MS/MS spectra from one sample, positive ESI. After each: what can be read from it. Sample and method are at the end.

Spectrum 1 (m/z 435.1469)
[81.9472, 24] [87.0440, 29] [C4H7O2+] [123.0441, 44] [C7H7O2+] [175.8105, 29] [259.1163, 50] [C10H20NaO6+] [272.0653, 39] [282.1091, 41] [C14H18O6+•] [373.1464, 219] [C15H26NaO9+] [435.1473, 1000] [C16H28NaO12+ precursor].
-> Best ion formula, uncertain: C16H28NaO12+. Estimated probability 0.51. RT 0.5 min.

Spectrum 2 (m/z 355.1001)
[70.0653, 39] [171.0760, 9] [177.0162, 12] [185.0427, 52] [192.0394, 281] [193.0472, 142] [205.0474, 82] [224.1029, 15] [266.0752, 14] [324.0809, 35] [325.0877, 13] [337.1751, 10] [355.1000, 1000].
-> Losses from the precursor: C6H10O5 to 193.0472. By mass alone: 70.0653 C4H8N+. Formula: undetermined. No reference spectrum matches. RT 0.5 min.

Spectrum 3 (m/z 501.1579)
[185.0435, 11] [206.0555, 82] [C9H11NaO4+•] [207.0618, 21] [229.0680, 21] [C8H14NaO6+] [317.0840, 237] [C11H18NaO9+] [369.1160, 44] [C15H22NaO9+] [430.4956, 12] [501.1578, 1000] [C20H30NaO13+ precursor].
-> Tentatively COc1cc(OC)c(OC2OC(COC3OCC(O)(CO)C3O)C(O)C(O)C2O)c(OC)c1 or a related isomer (C20H30O13, [M+Na]+). Class: Organooxygen compounds. Estimated probability 0.50. RT 0.5 min.

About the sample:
Mass spectrometer: Q Exactive
Study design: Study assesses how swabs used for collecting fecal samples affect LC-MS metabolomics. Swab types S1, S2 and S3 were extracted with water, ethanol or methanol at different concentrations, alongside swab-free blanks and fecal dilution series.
Method: C18 RP-UHPLC Q Exactive positive
Run type: blank
Study: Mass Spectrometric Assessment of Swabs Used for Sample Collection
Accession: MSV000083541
